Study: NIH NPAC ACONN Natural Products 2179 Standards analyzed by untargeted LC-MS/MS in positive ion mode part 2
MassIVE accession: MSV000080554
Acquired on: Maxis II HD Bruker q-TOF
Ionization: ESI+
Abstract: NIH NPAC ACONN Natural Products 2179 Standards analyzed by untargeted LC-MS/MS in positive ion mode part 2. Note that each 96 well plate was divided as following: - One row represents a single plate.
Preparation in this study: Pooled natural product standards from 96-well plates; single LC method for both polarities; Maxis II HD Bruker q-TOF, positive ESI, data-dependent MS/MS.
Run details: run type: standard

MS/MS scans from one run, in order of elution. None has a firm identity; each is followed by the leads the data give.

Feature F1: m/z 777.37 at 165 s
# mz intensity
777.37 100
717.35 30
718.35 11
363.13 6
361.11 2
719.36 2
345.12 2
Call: Tentatively COC1C(O)C(C)OC(OC2C(CO)OC(OC3CC4CCC5C(CCC6(C)C(C7=CC(=O)OC7)CCC56O)C4(C)C(OC(C)=O)C3)C(O)C2O)C1O or a related isomer (C38H58O15, [M+Na]+).
Ranked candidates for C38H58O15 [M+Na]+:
COC1C(O)C(C)OC(OC2C(CO)OC(OC3CC4CCC5C(CCC6(C)C(C7=CC(=O)OC7)CCC56O)C4(C)C(OC(C)=O)C3)C(O)C2O)C1O: 10%
COC1C(O)C(OC2CCC3(C)C(CCC4C3CCC3(C)C(C5=CC(=O)OC5)C(O)CC43OC(C)=O)C2)OC(C)C1OC1OC(CO)C(O)C(O)C1O: 5%
COC1C(O)C(OC2CC3CCC4C(CCC5(C)C(C6=CC(=O)OC6)CCC45O)C3(C)C(OC(C)=O)C2)OC(C)C1OC1OC(CO)C(O)C(O)C1O: 5%
other: 80%

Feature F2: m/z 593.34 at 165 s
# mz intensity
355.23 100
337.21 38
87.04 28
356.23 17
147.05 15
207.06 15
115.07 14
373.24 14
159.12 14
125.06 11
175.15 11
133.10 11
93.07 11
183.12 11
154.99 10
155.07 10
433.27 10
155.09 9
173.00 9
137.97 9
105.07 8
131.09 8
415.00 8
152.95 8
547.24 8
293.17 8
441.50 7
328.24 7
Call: Tentative composition C32H49O10+.
Ranked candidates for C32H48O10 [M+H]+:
COC1C(O)C(C)OC(OC2CCC3(C)C(CCC4C3CCC3(C)C(C5=CC(=O)OC5)C(OC(C)=O)CC43O)C2)C1O: 21%
COC1C(O)C(C)OC(OC2CC3CCC4C(CCC5(C)C(C6=CC(=O)OC6)CCC45O)C3(C)C(OC(C)=O)C2)C1O: 12%
COC1C(O)C(C)OC(OC2CCC3(C)C(CCC4C3CCC3(C)C(C5=COC(=O)C5)C(OC(C)=O)CC43O)C2)C1O: 3%
other: 64%

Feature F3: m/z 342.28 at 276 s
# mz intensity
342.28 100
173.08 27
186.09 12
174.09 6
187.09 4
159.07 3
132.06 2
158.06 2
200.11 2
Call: Tentatively Dihydroevocarpine, CCCCCCCCCCCCCc1cc(=O)c2ccccc2n1C or a related isomer (C23H35NO, [M+H]+).
Ranked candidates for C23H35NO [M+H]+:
Dihydroevocarpine, CCCCCCCCCCCCCc1cc(=O)c2ccccc2n1C: 62%
other: 38%

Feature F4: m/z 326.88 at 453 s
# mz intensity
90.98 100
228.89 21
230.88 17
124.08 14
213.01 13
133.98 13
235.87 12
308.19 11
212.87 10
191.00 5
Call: Likely salt cluster ion: C2H6O6Cl2Na4K+. A better scan would help confirm this.
